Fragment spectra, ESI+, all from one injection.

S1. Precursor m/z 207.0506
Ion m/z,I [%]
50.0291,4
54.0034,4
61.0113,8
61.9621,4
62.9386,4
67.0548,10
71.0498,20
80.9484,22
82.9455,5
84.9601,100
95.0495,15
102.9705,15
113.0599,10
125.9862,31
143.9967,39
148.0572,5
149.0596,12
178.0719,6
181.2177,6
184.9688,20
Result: Tentative composition C8H15O2S2+. This ion alone may not settle the call. Some main peaks are unassigned, so the spectrum may be mixed. Observed at 2.0 min.

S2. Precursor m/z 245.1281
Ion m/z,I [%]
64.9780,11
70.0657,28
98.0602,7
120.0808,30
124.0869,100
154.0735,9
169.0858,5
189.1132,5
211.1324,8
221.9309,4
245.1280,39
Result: Composition C14H17N2O2+; not identified further. Observed at 2.8 min.

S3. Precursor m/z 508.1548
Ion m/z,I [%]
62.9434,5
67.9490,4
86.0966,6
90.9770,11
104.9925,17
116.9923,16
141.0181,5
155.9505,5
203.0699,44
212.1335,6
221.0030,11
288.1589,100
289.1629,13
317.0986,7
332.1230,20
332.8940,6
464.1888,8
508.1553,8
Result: Precursor loses C6H8O6 to 332.1230. Fragments with one fitting formula: 141.0181 C6H5O4+, 86.0966 C5H12N+. No formula scored well. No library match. Observed at 3.3 min.

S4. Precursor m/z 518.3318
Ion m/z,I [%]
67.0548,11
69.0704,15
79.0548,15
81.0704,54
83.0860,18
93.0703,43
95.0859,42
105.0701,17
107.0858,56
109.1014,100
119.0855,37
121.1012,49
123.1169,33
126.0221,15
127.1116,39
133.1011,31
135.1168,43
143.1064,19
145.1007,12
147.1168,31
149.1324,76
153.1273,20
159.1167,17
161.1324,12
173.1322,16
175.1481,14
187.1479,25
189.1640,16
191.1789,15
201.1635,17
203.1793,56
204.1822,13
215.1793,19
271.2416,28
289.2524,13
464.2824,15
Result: Tentative composition C26H48NO9+. Observed at 4.0 min.
Peaks: 289.2524 C20H33O+ | 271.2416 C20H31+ | 215.1793 C16H23+ | 203.1793 C15H23+ | 201.1635 C15H21+ | 191.1789 C14H23+ | 189.1640 C14H21+ | 187.1479 C14H19+ | 175.1481 C13H19+ | 173.1322 C13H17+ | 161.1324 C12H17+ | 159.1167 C12H15+ | 153.1273 C10H17O+ | 149.1324 C11H17+ | 147.1168 C11H15+ | 145.1007 C11H13+ | 143.1064 C8H15O2+ | 135.1168 C10H15+ | 133.1011 C10H13+ | 127.1116 C8H15O+ | 123.1169 C9H15+ | 121.1012 C9H13+ | 119.0855 C9H11+ | 109.1014 C8H13+ | 107.0858 C8H11+ | 105.0701 C8H9+ | 95.0859 C7H11+ | 93.0703 C7H9+ | 83.0860 C6H11+ | 81.0704 C6H9+ | 79.0548 C6H7+ | 69.0704 C5H9+ | 67.0548 C5H7+

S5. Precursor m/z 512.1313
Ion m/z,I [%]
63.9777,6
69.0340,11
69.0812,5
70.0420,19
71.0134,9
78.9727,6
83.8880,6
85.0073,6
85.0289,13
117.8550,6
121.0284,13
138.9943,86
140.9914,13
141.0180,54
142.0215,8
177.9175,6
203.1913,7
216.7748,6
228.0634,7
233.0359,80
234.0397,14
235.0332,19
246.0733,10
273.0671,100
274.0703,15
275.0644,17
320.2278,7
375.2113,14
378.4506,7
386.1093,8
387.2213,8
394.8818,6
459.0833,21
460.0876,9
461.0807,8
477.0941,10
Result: Tentatively Fenofibryl glucuronide, CC(C)(Oc1ccc(C(=O)c2ccc(Cl)cc2)cc1)C(=O)OC1OC(C(=O)O)C(O)C(O)C1O or a related isomer (C23H23ClO10, [M+NH4]+). Class: Benzene and substituted derivatives. Observed at 4.1 min.
Peaks: 477.0941 C23H22ClO9+ loss of H2O + NH3 | 459.0833 C23H20ClO8+ loss of 2 H2O + NH3 | 275.0644 C10H13NO8+• | 273.0671 C16H14ClO2+ | 246.0733 C7H17ClNO6+ | 233.0359 C13H10ClO2+ | 228.0634 C7H15ClNO5+ | 141.0180 C6H5O4+ | 138.9943 C7H4ClO+ | 121.0284 C7H5O2+ | 85.0289 C4H5O2+ | 71.0134 C3H3O2+ | 69.0340 C4H5O+
Structure candidates for C23H23ClO10 [M+NH4]+, most likely first: Fenofibryl glucuronide, CC(C)(Oc1ccc(C(=O)c2ccc(Cl)cc2)cc1)C(=O)OC1OC(C(=O)O)C(O)C(O)C1O: 63% | CCC(Oc1ccc(C(=O)c2ccc(Cl)cc2)cc1)C(=O)OC1OC(C(=O)O)C(O)C(O)C1O: 4% | other: 33%

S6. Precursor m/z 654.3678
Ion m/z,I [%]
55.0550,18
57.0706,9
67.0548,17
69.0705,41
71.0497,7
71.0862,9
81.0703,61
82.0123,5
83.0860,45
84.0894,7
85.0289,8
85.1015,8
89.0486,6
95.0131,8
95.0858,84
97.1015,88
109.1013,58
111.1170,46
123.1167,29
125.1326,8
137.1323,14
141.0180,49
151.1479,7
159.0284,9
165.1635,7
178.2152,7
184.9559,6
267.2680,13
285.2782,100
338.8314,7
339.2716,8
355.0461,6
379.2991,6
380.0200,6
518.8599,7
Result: Candidate ion formulas, none certain: C30H56NO14+ (score 0.52, explains 68%). The first would be C30H52O14 as [M+NH4]+. If C30H56NO14+: assigned ions: 379.2991 C27H39O+, 285.2782 C18H37O2+, 267.2680 C18H35O+, 184.9559 C2HO10+, 165.1635 C12H21+, 159.0284 C6H7O5+, 151.1479 C11H19+, 141.0180 C6H5O4+, 137.1323 C10H17+, 125.1326 C9H17+, 123.1167 C9H15+, 111.1170 C8H15+, 109.1013 C8H13+, 97.1015 C7H13+, 95.0858 C7H11+, 95.0131 C5H3O2+, 85.1015 C6H13+, 85.0289 C4H5O2+, 83.0860 C6H11+, 81.0703 C6H9+, 71.0862 C5H11+, 71.0497 C4H7O+, 69.0705 C5H9+, 67.0548 C5H7+, 57.0706 C4H9+, 55.0550 C4H7+. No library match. Observed at 4.2 min.

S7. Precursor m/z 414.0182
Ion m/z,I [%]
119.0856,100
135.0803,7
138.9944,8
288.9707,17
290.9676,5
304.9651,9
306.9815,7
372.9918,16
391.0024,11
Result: Fragments with one fitting formula: 135.0803 C9H11O+, 119.0856 C9H11+. No formula scored well. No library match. Observed at 4.8 min.

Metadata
Species: Homo sapiens
Instrument: Q Exactive
Material: blood plasma
Project: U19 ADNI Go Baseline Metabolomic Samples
